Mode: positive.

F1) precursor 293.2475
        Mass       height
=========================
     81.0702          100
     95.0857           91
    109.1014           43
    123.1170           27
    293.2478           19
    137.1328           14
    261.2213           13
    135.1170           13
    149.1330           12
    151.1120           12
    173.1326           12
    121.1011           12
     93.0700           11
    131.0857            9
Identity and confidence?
Tentatively the lipid FA 18:3 methyl ester (C19H32O2, [M+H]+). Confidence 0.53. Retention 310 s.
Peak formulas, by exact mass: m/z 293.2478 precursor | m/z 261.2213 C18H29O+ (CH4O lost) | m/z 151.1120 C10H15O+ | m/z 149.1330 C11H17+ | m/z 137.1328 C10H17+ | m/z 135.1170 C10H15+ | m/z 131.0857 C10H11+ | m/z 123.1170 C9H15+ | m/z 121.1011 C9H13+ | m/z 109.1014 C8H13+ | m/z 95.0857 C7H11+ | m/z 93.0700 C7H9+ | m/z 81.0702 C6H9+

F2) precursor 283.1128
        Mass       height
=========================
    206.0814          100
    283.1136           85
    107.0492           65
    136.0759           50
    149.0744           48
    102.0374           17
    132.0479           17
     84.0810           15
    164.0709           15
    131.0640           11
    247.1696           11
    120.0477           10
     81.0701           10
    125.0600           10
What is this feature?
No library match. No confident formula. Low-mass fragments fit 136.0759 C8H10NO+, 125.0600 C7H9O2+, 107.0492 C7H7O+, 84.0810 C5H10N+, 81.0701 C6H9+. Possible markers: 136.0759 (tyrosine immonium), 84.0810 (lysine or pipecolate immonium). Retention 150 s.

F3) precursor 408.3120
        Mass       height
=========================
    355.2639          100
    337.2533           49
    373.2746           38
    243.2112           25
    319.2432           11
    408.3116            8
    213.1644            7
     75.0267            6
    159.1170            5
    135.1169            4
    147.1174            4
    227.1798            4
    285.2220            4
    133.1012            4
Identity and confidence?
[M+NH4]+ of C24H38O4; a weak lead is 7alpha-hydroxy-3-oxo-5beta-cholan-24-oate, CC(CCC(=O)O)C1CCC2C3C(O)CC4CC(=O)CCC4(C)C3CCC12C or something close to it. Confidence 0.66. Retention 331 s.
Chance of each structure for C24H38O4 [M+NH4]+: Apocholic acid, CC(CCC(=O)O)C1CCC2=C3CCC4CC(O)CCC4(C)C3CC(O)C21C (0.30) | 7alpha-hydroxy-3-oxo-5beta-cholan-24-oate, CC(CCC(=O)O)C1CCC2C3C(O)CC4CC(=O)CCC4(C)C3CCC12C (0.12) | none of these (0.58)
Peak formulas, by exact mass: m/z 408.3116 precursor | m/z 373.2746 C24H37O3+ (H2O + NH3 lost) | m/z 355.2639 C24H35O2+ (2 H2O + NH3 lost) | m/z 337.2533 C24H33O+ (H9NO3 lost) | m/z 319.2432 C24H31+ (H11NO4 lost) | m/z 243.2112 C18H27+ | m/z 213.1644 C16H21+ | m/z 159.1170 C12H15+ | m/z 147.1174 C11H15+ | m/z 135.1169 C10H15+

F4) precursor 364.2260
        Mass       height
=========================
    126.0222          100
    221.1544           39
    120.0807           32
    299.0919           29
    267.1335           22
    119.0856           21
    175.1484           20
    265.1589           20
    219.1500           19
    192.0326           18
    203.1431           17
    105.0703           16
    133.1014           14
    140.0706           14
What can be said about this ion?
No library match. No confident formula. Low-mass fragments fit 140.0706 C7H10NO2+, 133.1014 C10H13+, 120.0807 C8H10N+, 119.0856 C9H11+, 105.0703 C8H9+. Possible markers: 120.0807 (phenylalanine immonium). Retention 136 s.

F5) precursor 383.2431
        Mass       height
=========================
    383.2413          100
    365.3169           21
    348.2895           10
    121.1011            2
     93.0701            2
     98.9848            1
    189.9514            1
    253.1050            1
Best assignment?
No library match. No confident formula. Low-mass fragments fit 121.1011 C9H13+, 93.0701 C7H9+. Retention 220 s.

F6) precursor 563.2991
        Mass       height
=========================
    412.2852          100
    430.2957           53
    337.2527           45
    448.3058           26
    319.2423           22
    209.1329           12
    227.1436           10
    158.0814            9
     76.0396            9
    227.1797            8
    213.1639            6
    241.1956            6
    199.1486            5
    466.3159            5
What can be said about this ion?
Ion formula C26H47N2O9S+; adduct and structure open. Retention 192 s.

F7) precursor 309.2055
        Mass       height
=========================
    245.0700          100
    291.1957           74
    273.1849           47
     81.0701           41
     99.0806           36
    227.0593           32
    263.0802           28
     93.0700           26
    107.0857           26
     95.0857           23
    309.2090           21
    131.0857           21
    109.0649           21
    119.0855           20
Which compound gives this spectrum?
Ion formula C18H29O4+; adduct and structure open. Confidence 0.99. Retention 158 s.
Peak formulas, by exact mass: m/z 309.2090 precursor | m/z 291.1957 C18H27O3+ (H2O lost) | m/z 273.1849 C18H25O2+ (2 H2O lost) | m/z 131.0857 C10H11+ | m/z 119.0855 C9H11+ | m/z 109.0649 C7H9O+ | m/z 107.0857 C8H11+ | m/z 99.0806 C6H11O+ | m/z 95.0857 C7H11+ | m/z 93.0700 C7H9+ | m/z 81.0701 C6H9+

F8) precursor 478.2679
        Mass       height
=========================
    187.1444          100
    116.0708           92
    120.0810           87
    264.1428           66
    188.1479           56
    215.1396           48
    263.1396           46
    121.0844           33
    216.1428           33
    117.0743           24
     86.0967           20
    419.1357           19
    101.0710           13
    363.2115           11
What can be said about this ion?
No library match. No confident formula. Low-mass fragments fit 120.0810 C8H10N+, 116.0708 C5H10NO2+, 101.0710 C4H9N2O+, 86.0967 C5H12N+. Possible markers: 120.0810 (phenylalanine immonium), 86.0967 (leucine or isoleucine immonium). Retention 137 s.

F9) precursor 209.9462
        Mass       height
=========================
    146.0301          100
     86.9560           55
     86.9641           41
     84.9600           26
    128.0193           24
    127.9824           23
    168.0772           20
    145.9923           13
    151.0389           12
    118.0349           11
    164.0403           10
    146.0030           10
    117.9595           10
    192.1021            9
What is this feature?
Likely inorganic or metal-containing ion. Confidence 0.80. Retention 504 s.

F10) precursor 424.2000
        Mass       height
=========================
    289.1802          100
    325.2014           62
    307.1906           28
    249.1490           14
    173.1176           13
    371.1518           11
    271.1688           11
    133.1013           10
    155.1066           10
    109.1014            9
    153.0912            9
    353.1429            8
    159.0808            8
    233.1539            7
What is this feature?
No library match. Formula candidates: C20H31N3O5P+, score 0.73. The first would be C20H30N3O5P as [M+H]+. Assuming C20H31N3O5P+: fragment formulas: 371.1518 C20H24N2O3P+, 271.1688 C18H23O2+, 233.1539 C15H21O2+, 159.0808 C11H11O+, 155.1066 C9H15O2+, 153.0912 C9H13O2+, 133.1013 C10H13+, 109.1014 C8H13+. Retention 149 s.

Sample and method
Sample origin: Mus musculus
Acquired on: Q Exactive
Preparation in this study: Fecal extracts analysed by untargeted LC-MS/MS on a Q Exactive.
Medium: normal chow diet
Material: feces
Treatment: BSH inactive (BSH-)
Dataset: BSH diet mouse fecal QE
